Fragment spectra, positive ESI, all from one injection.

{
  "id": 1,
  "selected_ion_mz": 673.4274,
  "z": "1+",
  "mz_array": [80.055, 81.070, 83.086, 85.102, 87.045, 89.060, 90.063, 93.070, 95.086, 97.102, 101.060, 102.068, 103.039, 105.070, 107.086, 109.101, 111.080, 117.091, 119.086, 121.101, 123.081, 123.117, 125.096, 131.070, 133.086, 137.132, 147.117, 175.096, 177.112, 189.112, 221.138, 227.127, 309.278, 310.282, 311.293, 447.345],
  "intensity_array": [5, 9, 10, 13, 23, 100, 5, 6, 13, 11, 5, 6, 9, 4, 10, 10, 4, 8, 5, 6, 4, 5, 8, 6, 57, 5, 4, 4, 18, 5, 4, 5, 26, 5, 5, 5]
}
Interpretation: Fragments with one fitting formula: 131.070 C6H11O3+, 125.096 C8H13O+, 121.101 C9H13+, 119.086 C9H11+, 117.091 C6H13O2+, 109.101 C8H13+, 107.086 C8H11+, 103.039 C4H7O3+, 97.102 C7H13+, 95.086 C7H11+, 93.070 C7H9+, 89.060 C4H9O2+, 87.045 C4H7O2+, 85.102 C6H13+, 83.086 C6H11+, 81.070 C6H9+. Possible markers: 89.060 (polyethylene glycol unit). Tentative formulas, best first: C39H61O9+, score 0.12. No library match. It comes off at 5.2 min.

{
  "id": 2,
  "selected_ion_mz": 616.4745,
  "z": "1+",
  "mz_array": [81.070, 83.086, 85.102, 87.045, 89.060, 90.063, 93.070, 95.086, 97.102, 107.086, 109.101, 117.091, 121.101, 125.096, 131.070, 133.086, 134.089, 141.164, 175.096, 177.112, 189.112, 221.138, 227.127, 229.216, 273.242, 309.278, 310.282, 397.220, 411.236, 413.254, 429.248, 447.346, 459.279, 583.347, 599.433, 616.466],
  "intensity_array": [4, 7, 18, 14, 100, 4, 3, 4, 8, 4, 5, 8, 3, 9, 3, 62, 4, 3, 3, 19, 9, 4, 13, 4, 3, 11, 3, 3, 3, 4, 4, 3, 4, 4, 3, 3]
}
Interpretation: Fragments with one fitting formula: 125.096 C8H13O+, 117.091 C6H13O2+, 97.102 C7H13+, 89.060 C4H9O2+, 87.045 C4H7O2+, 85.102 C6H13+, 83.086 C6H11+. Possible markers: 89.060 (polyethylene glycol unit). No confident formula. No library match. It comes off at 5.2 min.

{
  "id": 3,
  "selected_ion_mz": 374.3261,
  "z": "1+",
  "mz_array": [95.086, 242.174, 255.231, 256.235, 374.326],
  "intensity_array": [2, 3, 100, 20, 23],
  "label": ["", "", "C16H31O2+", "", "C21H44NO4+ precursor"]
}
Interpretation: Likely bis(2-hydroxyethyl)-methyl-(2-tetradecanoyloxyethyl)azanium, CCCCCCCCCCCCCC(=O)OCC[N+](C)(CCO)CCO or a close isomer (C21H44NO4, [M]+). It comes off at 5.1 min.
Candidates for C21H44NO4 [M]+, with the chance of each: bis(2-hydroxyethyl)-methyl-(2-tetradecanoyloxyethyl)azanium, CCCCCCCCCCCCCC(=O)OCC[N+](C)(CCO)CCO 73% | none of these 27%

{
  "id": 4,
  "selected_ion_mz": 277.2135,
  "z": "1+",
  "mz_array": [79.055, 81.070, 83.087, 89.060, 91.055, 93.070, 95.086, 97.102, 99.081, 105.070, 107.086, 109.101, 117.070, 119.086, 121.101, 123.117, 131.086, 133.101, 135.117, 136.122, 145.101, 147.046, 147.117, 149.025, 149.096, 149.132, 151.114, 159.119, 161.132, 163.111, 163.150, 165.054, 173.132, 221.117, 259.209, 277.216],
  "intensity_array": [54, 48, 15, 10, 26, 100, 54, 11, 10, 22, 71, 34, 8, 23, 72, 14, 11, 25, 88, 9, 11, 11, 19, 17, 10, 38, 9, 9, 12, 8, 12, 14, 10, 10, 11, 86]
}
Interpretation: Fragments with one fitting formula: 123.117 C9H15+, 109.101 C8H13+, 99.081 C6H11O+, 97.102 C7H13+, 95.086 C7H11+, 89.060 C4H9O2+, 81.070 C6H9+. Tentative formulas, best first: C16H30NaO2+, score 0.10. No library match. It comes off at 5.1 min.

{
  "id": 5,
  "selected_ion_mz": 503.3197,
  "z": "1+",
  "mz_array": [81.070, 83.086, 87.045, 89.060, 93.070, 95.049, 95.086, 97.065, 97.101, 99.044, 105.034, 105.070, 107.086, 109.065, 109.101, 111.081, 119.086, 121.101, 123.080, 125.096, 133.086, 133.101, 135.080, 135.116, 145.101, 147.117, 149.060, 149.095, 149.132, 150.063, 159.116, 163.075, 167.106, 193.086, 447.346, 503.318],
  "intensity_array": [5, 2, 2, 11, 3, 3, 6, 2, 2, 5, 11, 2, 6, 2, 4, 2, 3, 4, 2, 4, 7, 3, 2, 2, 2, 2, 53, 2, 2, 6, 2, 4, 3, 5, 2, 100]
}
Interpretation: Fragments with one fitting formula: 125.096 C8H13O+, 121.101 C9H13+, 119.086 C9H11+, 109.101 C8H13+, 107.086 C8H11+, 99.044 C5H7O2+, 95.086 C7H11+, 93.070 C7H9+, 89.060 C4H9O2+, 81.070 C6H9+. Possible markers: 89.060 (polyethylene glycol unit). No confident formula. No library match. It comes off at 5.1 min.

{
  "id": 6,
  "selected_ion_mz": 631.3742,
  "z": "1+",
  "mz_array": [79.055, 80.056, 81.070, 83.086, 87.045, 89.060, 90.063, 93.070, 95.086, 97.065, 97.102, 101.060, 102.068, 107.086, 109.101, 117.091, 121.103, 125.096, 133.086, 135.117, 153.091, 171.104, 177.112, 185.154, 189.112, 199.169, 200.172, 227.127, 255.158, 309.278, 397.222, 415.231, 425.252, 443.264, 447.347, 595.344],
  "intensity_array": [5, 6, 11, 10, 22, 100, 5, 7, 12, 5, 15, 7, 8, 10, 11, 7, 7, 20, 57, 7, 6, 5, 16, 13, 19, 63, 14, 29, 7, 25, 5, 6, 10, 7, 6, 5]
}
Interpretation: Fragments with one fitting formula: 135.117 C10H15+, 125.096 C8H13O+, 117.091 C6H13O2+, 109.101 C8H13+, 107.086 C8H11+, 101.060 C5H9O2+, 97.102 C7H13+, 95.086 C7H11+, 93.070 C7H9+, 89.060 C4H9O2+, 87.045 C4H7O2+, 83.086 C6H11+, 81.070 C6H9+. Possible markers: 89.060 (polyethylene glycol unit). No confident formula. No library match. It comes off at 5.1 min.

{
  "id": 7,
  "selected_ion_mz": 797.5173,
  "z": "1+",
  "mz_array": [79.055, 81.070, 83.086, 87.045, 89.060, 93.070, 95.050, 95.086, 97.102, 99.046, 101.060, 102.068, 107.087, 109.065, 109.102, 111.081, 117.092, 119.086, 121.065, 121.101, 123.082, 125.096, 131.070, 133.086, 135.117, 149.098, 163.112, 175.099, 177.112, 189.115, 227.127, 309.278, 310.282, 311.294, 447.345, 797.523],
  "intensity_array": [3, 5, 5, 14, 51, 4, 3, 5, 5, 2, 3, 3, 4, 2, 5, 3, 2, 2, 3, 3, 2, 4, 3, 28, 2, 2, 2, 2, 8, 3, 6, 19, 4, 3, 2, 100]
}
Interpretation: Fragments with one fitting formula: 131.070 C6H11O3+, 125.096 C8H13O+, 121.101 C9H13+, 121.065 C8H9O+, 111.081 C7H11O+, 109.102 C8H13+, 101.060 C5H9O2+, 97.102 C7H13+, 95.086 C7H11+, 95.050 C6H7O+, 93.070 C7H9+, 89.060 C4H9O2+, 87.045 C4H7O2+, 83.086 C6H11+, 81.070 C6H9+. Possible markers: 89.060 (polyethylene glycol unit). No confident formula. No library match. It comes off at 5.2 min.

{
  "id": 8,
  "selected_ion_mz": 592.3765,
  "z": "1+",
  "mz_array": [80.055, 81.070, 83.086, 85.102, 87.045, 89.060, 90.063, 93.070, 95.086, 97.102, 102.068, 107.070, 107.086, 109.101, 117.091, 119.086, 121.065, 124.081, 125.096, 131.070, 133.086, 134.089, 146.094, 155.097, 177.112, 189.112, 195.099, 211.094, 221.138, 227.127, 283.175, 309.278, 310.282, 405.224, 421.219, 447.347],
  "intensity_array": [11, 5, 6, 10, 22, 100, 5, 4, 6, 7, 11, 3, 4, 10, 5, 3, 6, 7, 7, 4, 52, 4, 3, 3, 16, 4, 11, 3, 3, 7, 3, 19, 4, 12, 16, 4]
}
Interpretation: Fragments with one fitting formula: 125.096 C8H13O+, 121.065 C8H9O+, 117.091 C6H13O2+, 109.101 C8H13+, 97.102 C7H13+, 95.086 C7H11+, 89.060 C4H9O2+, 87.045 C4H7O2+, 85.102 C6H13+, 83.086 C6H11+, 81.070 C6H9+. Possible markers: 89.060 (polyethylene glycol unit). No confident formula. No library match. It comes off at 5.2 min.

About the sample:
Source given for the study: environmental samples
MS platform: Q Exactive
Preparation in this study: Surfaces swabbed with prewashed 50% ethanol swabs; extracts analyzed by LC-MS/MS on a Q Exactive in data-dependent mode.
Material: surface swab
Extract: 50% ethanol swab
Setting: roommates apartment
Dataset: MS Human Habitat Group 4
MassIVE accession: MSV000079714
